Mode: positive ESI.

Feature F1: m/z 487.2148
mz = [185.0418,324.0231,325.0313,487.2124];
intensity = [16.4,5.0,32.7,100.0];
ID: Tentative composition C21H36NaO11+. This scan alone may not settle the call. Elutes at 4.6 min.

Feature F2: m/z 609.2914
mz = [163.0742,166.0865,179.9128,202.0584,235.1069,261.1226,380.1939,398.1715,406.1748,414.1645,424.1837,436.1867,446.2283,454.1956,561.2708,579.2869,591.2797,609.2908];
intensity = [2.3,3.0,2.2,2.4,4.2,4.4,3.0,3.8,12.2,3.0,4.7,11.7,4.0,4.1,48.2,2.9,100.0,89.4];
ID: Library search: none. Formula candidates: C32H41N4O8+ (91% of fragment height). Precursor loses H2O to 591.2797. Elutes at 5.0 min.

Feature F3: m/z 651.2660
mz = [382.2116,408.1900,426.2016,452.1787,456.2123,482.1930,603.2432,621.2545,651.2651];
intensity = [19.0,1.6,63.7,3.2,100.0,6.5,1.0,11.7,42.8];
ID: Tentative composition C33H39N4O10+. This scan alone may not settle the call. Elutes at 4.7 min.

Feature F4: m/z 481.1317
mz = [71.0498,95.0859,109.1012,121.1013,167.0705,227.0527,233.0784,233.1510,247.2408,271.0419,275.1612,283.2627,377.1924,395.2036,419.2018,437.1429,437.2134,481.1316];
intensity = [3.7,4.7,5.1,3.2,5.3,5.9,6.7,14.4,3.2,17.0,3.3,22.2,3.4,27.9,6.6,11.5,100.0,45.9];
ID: Tentative composition C20H26NaO12+. This scan alone may not settle the call. Elutes at 5.1 min.

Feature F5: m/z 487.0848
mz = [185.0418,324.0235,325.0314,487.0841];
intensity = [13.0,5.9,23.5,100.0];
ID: Tentatively Hyperoside, O=c1c(OC2OC(CO)C(O)C(O)C2O)c(-c2ccc(O)c(O)c2)oc2cc(O)cc(O)c12 or a related isomer (C21H20O12, [M+Na]+). Class: Flavonoids. Elutes at 4.5 min.
Chance of each structure for C21H20O12 [M+Na]+: Hyperoside, O=c1c(OC2OC(CO)C(O)C(O)C2O)c(-c2ccc(O)c(O)c2)oc2cc(O)cc(O)c12 (0.65); Isoquercitroside, O=c1c(OC2OC(C(O)CO)C(O)C2O)c(-c2ccc(O)c(O)c2)oc2cc(O)cc(O)c12 (0.08); other (0.27)

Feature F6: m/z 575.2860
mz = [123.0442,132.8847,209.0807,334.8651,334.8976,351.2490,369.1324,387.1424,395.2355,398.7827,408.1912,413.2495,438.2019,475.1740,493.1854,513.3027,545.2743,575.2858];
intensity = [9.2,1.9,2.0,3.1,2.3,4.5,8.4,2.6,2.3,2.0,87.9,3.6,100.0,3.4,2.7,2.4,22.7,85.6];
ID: Tentative composition C32H39N4O6+. Elutes at 5.1 min.

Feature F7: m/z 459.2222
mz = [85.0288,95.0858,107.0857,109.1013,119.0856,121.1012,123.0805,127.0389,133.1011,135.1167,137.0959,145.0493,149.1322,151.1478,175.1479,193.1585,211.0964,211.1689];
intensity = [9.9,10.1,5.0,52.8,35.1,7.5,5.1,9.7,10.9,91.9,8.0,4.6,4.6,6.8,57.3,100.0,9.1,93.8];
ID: Tentatively CC1=CC(=O)CC(C)(C)C1CCC(C)OC1OC(COC(=O)CC(=O)O)C(O)C(O)C1O or a related isomer (C22H34O10, [M+H]+). Class: Fatty Acyls. Elutes at 5.1 min.
Chance of each structure for C22H34O10 [M+H]+: CC1=CC(=O)CC(C)(C)C1CCC(C)OC1OC(COC(=O)CC(=O)O)C(O)C(O)C1O (0.70); other (0.30)

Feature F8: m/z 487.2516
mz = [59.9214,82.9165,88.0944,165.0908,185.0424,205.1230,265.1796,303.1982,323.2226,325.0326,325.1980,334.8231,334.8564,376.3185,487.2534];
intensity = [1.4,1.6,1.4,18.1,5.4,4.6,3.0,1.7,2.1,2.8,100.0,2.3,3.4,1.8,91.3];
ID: Tentative composition C22H40NaO10+. Elutes at 4.9 min.

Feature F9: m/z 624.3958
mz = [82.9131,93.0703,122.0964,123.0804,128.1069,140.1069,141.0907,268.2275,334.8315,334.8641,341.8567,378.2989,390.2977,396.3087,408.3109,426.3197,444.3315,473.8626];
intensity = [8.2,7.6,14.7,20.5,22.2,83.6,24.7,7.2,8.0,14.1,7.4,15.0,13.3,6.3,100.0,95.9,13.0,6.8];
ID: Tentative composition C30H58NO12+. Elutes at 4.9 min.

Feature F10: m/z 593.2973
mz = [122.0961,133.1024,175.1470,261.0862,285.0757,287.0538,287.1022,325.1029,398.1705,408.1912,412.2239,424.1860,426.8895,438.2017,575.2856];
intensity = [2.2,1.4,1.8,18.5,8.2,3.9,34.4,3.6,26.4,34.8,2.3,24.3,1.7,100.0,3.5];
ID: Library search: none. Formula candidates: C32H41N4O7+ (93% of fragment height). Elutes at 4.9 min.

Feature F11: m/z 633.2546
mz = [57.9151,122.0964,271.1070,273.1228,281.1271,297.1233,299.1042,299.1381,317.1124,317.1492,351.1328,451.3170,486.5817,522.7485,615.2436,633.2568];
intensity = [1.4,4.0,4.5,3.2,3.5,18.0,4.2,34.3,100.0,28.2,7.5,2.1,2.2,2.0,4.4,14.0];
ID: Tentative composition C33H37N4O9+. Class: Tetrapyrroles and derivatives. Elutes at 5.0 min.

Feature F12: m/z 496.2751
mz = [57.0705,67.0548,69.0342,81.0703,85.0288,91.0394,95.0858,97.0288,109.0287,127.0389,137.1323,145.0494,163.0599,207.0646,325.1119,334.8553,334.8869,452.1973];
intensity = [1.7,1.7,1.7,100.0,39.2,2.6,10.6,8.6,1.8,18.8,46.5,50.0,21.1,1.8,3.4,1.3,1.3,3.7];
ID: Tentatively Jasminoside N, CC(C)=CCCC(C)=CCOC1OC(COC2OC(CO)C(O)C(O)C2O)C(O)C(O)C1O or a related isomer (C22H38O11, [M+NH4]+). Class: Prenol lipids. Elutes at 5.1 min.
Chance of each structure for C22H38O11 [M+NH4]+: Jasminoside N, CC(C)=CCCC(C)=CCOC1OC(COC2OC(CO)C(O)C(O)C2O)C(O)C(O)C1O (0.12); C=CC(C)(CCC=C(C)C)OC1OC(CO)C(OC2OC(CO)C(O)C(O)C2O)C(O)C1O (0.09); CC(C)=CCCC(C)=CCOC1OC(CO)C(OC2OC(CO)C(O)C(O)C2O)C(O)C1O (0.06); C=CC(C)(CCC=C(C)C)OC1OC(COC2OC(CO)C(O)C(O)C2O)C(O)C(O)C1O (in silico) (0.03); other (0.70)

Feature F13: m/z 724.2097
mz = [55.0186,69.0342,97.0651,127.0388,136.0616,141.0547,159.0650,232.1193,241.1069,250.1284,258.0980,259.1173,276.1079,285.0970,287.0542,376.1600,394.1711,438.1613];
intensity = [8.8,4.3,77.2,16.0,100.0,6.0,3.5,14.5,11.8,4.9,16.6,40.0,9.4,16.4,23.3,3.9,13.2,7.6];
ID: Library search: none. Formula: undetermined. Low-mass fragments fit 141.0547 C7H9O3+, 97.0651 C6H9O+, 55.0186 C3H3O+. Elutes at 4.9 min.

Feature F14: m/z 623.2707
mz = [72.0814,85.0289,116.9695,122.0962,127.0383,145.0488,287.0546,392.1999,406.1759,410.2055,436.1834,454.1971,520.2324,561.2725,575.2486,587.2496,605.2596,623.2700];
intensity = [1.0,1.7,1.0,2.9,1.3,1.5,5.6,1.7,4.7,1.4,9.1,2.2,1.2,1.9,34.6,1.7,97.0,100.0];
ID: C32H39N4O9+; most likely C32H38N4O9 as [M+H]+. No structure assigned. This scan alone may not settle the call. Elutes at 5.0 min.

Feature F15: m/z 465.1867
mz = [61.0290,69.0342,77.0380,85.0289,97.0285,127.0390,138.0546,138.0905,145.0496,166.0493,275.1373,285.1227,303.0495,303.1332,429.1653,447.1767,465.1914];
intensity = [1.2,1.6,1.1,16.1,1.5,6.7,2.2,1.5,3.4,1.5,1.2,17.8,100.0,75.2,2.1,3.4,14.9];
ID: C22H29N2O9+; most likely C22H28N2O9 as [M+H]+. No structure assigned. Elutes at 4.9 min.

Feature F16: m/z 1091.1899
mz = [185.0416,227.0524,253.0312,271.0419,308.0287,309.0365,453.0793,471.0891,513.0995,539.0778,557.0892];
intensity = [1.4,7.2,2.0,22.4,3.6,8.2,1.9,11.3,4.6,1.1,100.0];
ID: Ion formula C48H44NaO28+; adduct and structure open. Much of the strong signal is not assigned to this ion. Elutes at 5.0 min.

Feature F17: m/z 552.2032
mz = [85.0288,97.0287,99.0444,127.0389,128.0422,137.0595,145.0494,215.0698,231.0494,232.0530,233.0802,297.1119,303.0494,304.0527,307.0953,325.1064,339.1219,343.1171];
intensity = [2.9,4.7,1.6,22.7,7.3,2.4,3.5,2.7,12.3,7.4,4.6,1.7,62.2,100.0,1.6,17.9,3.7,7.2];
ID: Tentative composition C24H35NNaO12+. This ion alone may not settle the call. Elutes at 4.9 min.

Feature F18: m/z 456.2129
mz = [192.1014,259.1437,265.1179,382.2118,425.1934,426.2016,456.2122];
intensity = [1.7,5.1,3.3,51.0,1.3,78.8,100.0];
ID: Tentative composition C24H30N3O6+. This scan alone may not settle the call. Elutes at 4.8 min.

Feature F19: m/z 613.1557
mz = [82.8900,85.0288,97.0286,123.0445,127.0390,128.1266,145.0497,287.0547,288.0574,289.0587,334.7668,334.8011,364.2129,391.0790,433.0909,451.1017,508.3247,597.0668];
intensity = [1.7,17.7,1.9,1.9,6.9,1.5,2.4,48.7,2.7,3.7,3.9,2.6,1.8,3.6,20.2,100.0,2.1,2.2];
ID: C30H29O14+; most likely C30H28O14 as [M+H]+. No structure assigned. Elutes at 4.6 min.

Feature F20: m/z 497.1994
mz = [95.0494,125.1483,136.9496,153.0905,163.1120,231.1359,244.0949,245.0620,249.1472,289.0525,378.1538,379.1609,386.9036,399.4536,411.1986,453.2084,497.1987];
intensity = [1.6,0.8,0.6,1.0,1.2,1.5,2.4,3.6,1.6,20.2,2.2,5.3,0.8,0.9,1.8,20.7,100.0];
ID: C22H34NaO11+; most likely C22H34O11 as [M+Na]+. No structure assigned. Elutes at 5.0 min.

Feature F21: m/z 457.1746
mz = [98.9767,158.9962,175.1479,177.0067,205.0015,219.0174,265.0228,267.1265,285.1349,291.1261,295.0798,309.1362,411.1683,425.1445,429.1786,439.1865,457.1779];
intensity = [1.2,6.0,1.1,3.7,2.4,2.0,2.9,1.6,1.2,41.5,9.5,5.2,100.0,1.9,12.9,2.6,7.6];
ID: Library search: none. Formula candidates: C19H29N4O7S+ (93% of fragment height). Precursor loses CO to 429.1786, CH2O2 to 411.1683. Elutes at 4.9 min.

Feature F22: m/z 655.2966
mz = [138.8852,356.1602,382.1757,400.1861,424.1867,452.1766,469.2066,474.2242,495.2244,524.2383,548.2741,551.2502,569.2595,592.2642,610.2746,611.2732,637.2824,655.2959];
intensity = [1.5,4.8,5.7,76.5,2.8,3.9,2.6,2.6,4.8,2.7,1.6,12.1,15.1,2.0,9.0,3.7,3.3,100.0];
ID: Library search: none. Formula candidates: C33H43N4O10+ (84% of fragment height). Precursor loses CH3NO to 610.2746. Elutes at 5.0 min.

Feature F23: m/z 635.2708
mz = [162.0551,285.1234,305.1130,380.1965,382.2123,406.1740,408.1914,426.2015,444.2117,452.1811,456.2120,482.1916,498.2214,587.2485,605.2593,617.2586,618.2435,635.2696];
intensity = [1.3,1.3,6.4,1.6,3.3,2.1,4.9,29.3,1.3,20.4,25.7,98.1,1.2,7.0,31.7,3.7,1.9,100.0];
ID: Tentative composition C33H39N4O9+. Elutes at 4.9 min.

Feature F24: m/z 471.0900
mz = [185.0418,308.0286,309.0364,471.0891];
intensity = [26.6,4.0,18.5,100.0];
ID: [M+Na]+ of C21H20O11; probably Kaempferol-3-O-glucoside, O=c1c(OC2OC(CO)C(O)C(O)C2O)c(-c2ccc(O)cc2)oc2cc(O)cc(O)c12 or a near isomer. Class: Flavonoids. Elutes at 4.9 min.
Chance of each structure for C21H20O11 [M+Na]+: Kaempferol-3-O-glucoside, O=c1c(OC2OC(CO)C(O)C(O)C2O)c(-c2ccc(O)cc2)oc2cc(O)cc(O)c12 (0.82); kaempferol 3-O-glucofuranoside, O=c1c(OC2OC(C(O)CO)C(O)C2O)c(-c2ccc(O)cc2)oc2cc(O)cc(O)c12 (0.04); other (0.14)

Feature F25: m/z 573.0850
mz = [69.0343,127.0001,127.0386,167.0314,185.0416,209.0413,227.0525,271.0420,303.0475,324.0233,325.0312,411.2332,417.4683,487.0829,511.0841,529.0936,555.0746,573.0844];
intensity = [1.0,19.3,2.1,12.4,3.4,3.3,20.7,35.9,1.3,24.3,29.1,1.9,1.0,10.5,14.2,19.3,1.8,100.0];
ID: Tentatively Quercetin 3-O-malonylglucoside, O=C(O)CC(=O)OCC1OC(Oc2c(-c3ccc(O)c(O)c3)oc3cc(O)cc(O)c3c2=O)C(O)C(O)C1O or a related isomer (C24H22O15, [M+Na]+). Class: Flavonoids. Elutes at 4.9 min.
Chance of each structure for C24H22O15 [M+Na]+: Quercetin 3-O-malonylglucoside, O=C(O)CC(=O)OCC1OC(Oc2c(-c3ccc(O)c(O)c3)oc3cc(O)cc(O)c3c2=O)C(O)C(O)C1O (0.54); O=C(O)CC(=O)OC1C(O)C(CO)OC(Oc2c(-c3ccc(O)c(O)c3)oc3cc(O)cc(O)c3c2=O)C1O (0.07); O=C(O)CC(=O)OC1C(Oc2c(-c3ccc(O)c(O)c3)oc3cc(O)cc(O)c3c2=O)OC(CO)C(O)C1O (0.05); other (0.34)

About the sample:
Species: Dryopteris
Instrument: Orbitrap Fusion
Study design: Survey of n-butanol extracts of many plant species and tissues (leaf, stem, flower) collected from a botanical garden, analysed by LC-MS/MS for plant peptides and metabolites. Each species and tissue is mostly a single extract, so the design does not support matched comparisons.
Setting: botanical garden, adult live plants
Material: leaf
Project: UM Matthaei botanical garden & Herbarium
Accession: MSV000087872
